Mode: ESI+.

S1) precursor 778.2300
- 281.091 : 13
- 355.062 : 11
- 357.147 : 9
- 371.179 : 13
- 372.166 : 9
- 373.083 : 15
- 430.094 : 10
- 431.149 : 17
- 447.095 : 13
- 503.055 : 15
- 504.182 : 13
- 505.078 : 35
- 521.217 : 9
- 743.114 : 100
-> Likely siloxane background ion. This scan alone may not settle the call. Confidence 0.93. Observed at 13.7 min.

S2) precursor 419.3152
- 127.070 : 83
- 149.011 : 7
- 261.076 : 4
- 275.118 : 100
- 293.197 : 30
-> Ion formula C26H43O4+; adduct and structure open. This scan alone may not settle the call. Much of the strong signal is not assigned to this ion. Observed at 13.2 min.

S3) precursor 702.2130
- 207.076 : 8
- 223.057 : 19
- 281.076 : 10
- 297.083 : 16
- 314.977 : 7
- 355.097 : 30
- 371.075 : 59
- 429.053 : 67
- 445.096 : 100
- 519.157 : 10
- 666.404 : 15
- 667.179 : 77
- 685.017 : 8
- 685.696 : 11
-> Likely siloxane background ion. This scan alone may not settle the call. Confidence 0.93. Observed at 11.8 min.

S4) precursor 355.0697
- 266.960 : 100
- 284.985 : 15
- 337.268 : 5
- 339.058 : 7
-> Likely siloxane background ion. This scan alone may not settle the call. Confidence 0.93. Observed at 11.9 min.

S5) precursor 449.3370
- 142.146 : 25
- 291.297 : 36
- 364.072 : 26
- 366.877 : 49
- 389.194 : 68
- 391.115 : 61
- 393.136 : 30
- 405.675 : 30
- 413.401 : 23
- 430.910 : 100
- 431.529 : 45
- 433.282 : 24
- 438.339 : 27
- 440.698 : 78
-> Best ion formula, uncertain: C26H45N2O4+. This scan alone may not settle the call. Much of the strong signal is not assigned to this ion. Observed at 12.4 min.

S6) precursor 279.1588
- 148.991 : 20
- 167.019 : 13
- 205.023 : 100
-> Ion formula C16H23O4+; adduct and structure open. This scan alone may not settle the call. Much of the strong signal is not assigned to this ion. Observed at 12.0 min.

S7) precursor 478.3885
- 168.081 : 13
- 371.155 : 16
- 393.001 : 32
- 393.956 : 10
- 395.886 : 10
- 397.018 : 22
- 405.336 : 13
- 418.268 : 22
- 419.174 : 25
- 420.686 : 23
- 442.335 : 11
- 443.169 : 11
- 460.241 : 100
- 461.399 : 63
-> Best ion formula, uncertain: C29H52NO4+. Much of the strong signal is not assigned to this ion. Observed at 11.9 min.

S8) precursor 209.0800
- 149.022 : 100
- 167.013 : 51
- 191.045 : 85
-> Likely formula C11H12O4 ([M+H]+, ion C11H13O4+). Much of the strong signal is not assigned to this ion. Observed at 13.5 min.

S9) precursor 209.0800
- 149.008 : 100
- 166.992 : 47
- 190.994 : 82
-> Best ion formula, uncertain: C11H13O4+. This scan alone may not settle the call. Much of the strong signal is not assigned to this ion. Observed at 12.6 min.

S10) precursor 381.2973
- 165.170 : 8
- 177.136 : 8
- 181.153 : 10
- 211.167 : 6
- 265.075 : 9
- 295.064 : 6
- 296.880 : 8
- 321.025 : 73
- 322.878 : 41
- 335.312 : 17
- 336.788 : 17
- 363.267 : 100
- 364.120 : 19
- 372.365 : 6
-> Best ion formula, uncertain: C21H42NaO4+. This scan alone may not settle the call. Observed at 11.8 min.

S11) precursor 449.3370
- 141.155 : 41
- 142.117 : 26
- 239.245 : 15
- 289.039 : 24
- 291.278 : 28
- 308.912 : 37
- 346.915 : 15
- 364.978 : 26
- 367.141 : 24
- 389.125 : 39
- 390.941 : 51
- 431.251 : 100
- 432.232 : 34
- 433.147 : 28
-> Best ion formula, uncertain: C26H45N2O4+. This scan alone may not settle the call. Much of the strong signal is not assigned to this ion. Observed at 13.2 min.

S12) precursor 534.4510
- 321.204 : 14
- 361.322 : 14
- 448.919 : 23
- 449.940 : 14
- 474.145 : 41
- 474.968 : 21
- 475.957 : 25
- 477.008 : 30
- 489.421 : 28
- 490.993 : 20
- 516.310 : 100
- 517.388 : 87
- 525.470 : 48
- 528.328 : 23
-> Best ion formula, uncertain: C33H60NO4+. This scan alone may not settle the call. Much of the strong signal is not assigned to this ion. Observed at 15.1 min.

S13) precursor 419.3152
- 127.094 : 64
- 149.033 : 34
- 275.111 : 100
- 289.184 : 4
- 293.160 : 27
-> Best ion formula, uncertain: C26H43O4+. This scan alone may not settle the call. Much of the strong signal is not assigned to this ion. Observed at 14.6 min.

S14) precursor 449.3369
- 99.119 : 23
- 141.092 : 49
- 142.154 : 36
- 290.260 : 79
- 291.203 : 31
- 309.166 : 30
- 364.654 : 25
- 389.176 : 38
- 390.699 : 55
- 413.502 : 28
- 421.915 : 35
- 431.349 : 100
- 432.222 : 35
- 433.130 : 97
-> Best ion formula, uncertain: C26H45N2O4+. This scan alone may not settle the call. Much of the strong signal is not assigned to this ion. Observed at 13.8 min.

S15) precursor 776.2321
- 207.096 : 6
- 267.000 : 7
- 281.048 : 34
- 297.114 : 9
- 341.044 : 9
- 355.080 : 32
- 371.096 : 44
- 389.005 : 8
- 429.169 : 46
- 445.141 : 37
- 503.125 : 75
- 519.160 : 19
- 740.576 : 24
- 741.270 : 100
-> Likely siloxane background ion. This scan alone may not settle the call. Confidence 0.93. Observed at 13.9 min.

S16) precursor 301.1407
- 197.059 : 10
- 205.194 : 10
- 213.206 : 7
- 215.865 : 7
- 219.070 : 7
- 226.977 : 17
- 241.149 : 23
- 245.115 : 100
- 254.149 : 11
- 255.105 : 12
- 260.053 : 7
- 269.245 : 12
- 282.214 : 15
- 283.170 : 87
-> Best ion formula, uncertain: C16H22NaO4+. This ion alone may not settle the call. Observed at 14.0 min.

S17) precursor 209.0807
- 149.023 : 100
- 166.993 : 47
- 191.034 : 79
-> Likely formula C11H12O4 ([M+H]+, ion C11H13O4+). Much of the strong signal is not assigned to this ion. Observed at 13.3 min.

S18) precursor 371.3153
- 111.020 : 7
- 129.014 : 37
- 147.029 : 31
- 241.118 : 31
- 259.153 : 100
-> Ion formula C22H43O4+; adduct and structure open. This scan alone may not settle the call. Much of the strong signal is not assigned to this ion. Observed at 11.7 min.

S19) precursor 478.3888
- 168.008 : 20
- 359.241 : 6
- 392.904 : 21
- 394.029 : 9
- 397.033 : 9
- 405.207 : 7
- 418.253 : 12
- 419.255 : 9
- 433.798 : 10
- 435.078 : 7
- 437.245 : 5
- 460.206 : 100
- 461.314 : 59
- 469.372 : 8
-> Best ion formula, uncertain: C29H52NO4+. Much of the strong signal is not assigned to this ion. Observed at 12.3 min.

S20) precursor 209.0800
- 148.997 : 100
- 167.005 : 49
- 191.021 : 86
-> Best ion formula, uncertain: C11H13O4+. This scan alone may not settle the call. Much of the strong signal is not assigned to this ion. Observed at 12.8 min.

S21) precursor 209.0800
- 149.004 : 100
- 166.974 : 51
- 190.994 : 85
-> Best ion formula, uncertain: C11H13O4+. This scan alone may not settle the call. Much of the strong signal is not assigned to this ion. Observed at 12.3 min.

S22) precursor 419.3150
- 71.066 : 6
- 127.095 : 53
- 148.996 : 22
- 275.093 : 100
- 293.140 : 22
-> Best ion formula, uncertain: C26H43O4+. This scan alone may not settle the call. Much of the strong signal is not assigned to this ion. Observed at 14.1 min.

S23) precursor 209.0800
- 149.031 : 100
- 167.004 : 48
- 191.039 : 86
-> Likely inorganic or metal-containing ion. This scan alone may not settle the call. Confidence 0.62. Observed at 14.5 min.

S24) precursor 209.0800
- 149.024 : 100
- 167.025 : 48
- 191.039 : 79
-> Likely formula C11H12O4 ([M+H]+, ion C11H13O4+). Much of the strong signal is not assigned to this ion. Observed at 13.6 min.

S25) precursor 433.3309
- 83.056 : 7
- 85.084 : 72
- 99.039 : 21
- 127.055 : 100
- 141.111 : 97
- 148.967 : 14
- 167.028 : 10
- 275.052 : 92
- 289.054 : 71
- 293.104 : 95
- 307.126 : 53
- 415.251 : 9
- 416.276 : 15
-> Best ion formula, uncertain: C27H45O4+. This scan alone may not settle the call. Much of the strong signal is not assigned to this ion. Observed at 13.9 min.

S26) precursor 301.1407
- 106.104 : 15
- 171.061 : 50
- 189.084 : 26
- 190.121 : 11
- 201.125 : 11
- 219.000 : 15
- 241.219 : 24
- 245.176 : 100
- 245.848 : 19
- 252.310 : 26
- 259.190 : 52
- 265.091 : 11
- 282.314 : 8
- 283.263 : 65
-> Best ion formula, uncertain: C16H22NaO4+. This scan alone may not settle the call. Observed at 11.7 min.

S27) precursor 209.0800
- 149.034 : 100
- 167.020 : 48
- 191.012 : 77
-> Best ion formula, uncertain: C11H13O4+. This scan alone may not settle the call. Much of the strong signal is not assigned to this ion. Observed at 14.3 min.

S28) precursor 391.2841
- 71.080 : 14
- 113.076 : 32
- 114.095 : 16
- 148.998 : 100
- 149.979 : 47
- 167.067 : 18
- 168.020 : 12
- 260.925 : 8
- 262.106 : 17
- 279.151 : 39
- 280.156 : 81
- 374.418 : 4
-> Best ion formula, uncertain: C24H39O4+. This scan alone may not settle the call. Much of the strong signal is not assigned to this ion. Observed at 12.5 min.

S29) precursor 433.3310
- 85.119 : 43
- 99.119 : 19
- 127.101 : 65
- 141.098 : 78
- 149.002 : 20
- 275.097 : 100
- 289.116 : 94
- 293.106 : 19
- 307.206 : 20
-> Best ion formula, uncertain: C27H45O4+. This scan alone may not settle the call. Much of the strong signal is not assigned to this ion. Observed at 14.7 min.

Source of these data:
Mass spectrometer: LTQ Velos ETD
Study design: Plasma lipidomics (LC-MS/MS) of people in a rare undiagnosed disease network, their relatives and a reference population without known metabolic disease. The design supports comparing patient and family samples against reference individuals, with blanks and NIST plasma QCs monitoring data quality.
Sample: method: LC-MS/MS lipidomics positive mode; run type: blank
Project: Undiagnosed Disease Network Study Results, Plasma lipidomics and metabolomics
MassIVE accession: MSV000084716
